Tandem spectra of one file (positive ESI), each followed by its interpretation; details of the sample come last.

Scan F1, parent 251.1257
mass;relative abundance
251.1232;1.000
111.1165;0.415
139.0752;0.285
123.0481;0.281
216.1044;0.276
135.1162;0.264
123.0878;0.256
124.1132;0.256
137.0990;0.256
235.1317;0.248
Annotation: Small ions: 135.1162 C10H15+, 111.1165 C8H15+. RT 5.7 min.

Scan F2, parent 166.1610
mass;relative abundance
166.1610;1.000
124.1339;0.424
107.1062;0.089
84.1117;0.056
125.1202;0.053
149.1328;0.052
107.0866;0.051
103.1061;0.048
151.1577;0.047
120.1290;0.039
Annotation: Losses from the precursor: C3H9N to 107.0866. Small ions: 149.1328 C11H17+. RT 9.6 min.

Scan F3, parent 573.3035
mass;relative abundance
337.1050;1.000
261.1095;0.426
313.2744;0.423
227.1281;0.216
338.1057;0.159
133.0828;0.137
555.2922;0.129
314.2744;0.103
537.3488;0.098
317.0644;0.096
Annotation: Losses from the precursor: H2O to 555.2922. RT 5.9 min.

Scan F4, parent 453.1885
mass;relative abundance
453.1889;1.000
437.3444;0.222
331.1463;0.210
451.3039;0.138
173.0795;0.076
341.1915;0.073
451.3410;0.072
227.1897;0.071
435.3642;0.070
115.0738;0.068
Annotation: Unassigned. RT 6.1 min.

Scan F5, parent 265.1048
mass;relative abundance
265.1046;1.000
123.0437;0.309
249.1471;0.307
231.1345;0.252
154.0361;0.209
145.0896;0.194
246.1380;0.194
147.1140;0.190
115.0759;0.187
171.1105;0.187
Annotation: Tentative composition C12H18NaO5+. This ion alone may not settle the call. Much of the strong signal is not assigned to this ion. RT 3.6 min.

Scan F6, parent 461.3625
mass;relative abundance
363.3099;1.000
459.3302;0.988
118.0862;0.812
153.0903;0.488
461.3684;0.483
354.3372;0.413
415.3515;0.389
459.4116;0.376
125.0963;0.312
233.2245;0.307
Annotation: Small ions: 118.0862 C5H12NO2+. RT 6.3 min.

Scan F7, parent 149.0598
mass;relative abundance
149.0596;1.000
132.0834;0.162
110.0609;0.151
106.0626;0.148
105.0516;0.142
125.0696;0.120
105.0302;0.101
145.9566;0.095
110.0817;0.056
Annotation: Tentative composition C9H9O2+. RT 9.9 min.

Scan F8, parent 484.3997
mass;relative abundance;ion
211.1320;1.000;C12H19O3+
465.3821;0.275;C28H51NO4+•
466.3831;0.214;
482.4095;0.208;
113.0582;0.163;
481.2541;0.155;
193.1175;0.146;
484.3940;0.133;C28H54NO5+ precursor
451.3757;0.127;
101.0623;0.111;
Annotation: Tentative composition C28H54NO5+. RT 8.5 min.

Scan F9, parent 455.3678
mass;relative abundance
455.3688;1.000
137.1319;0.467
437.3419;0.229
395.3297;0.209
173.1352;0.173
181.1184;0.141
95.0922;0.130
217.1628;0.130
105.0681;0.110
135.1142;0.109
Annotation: Small ions: 137.1319 C10H17+. RT 8.0 min.

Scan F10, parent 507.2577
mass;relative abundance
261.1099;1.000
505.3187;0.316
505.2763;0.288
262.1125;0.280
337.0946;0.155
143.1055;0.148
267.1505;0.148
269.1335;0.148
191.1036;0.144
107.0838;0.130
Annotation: Unknown. RT 4.9 min.

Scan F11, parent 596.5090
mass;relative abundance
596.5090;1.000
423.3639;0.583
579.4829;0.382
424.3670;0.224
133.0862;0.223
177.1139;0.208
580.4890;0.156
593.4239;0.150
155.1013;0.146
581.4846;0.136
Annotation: Losses from the precursor: NH3 to 579.4829. Small ions: 133.0862 C6H13O3+. Often a marker: 133.0862 (polyethylene glycol unit); isomers are possible. RT 8.7 min.

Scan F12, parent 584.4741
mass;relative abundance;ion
584.4752;1.000;C30H66NO9+ precursor
567.4478;0.329;C30H63O9+ (NH3 lost)
133.0861;0.227;C6H13O3+
177.1114;0.147;C8H17O4+
371.2262;0.105;C16H35O9+
221.1386;0.095;C10H21O5+
89.0610;0.094;
568.4538;0.072;
197.2285;0.066;
479.4030;0.057;
Annotation: Tentatively CCCCCCCCCCCCCCOCCOCCOCCOCCOCCOCCOCCOCCO or a related isomer (C30H62O9, [M+NH4]+). RT 7.0 min.
Chance of each structure for C30H62O9 [M+NH4]+: CCCCCCCCCCCCCCOCCOCCOCCOCCOCCOCCOCCOCCO 0.55 | other 0.45

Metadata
Sample origin: Homo sapiens
Mass spectrometer: maXis
Preparation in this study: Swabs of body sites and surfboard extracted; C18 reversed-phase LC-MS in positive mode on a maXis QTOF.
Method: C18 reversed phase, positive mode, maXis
Material: skin swab: Foot
Data set: Surferbiome Ireland
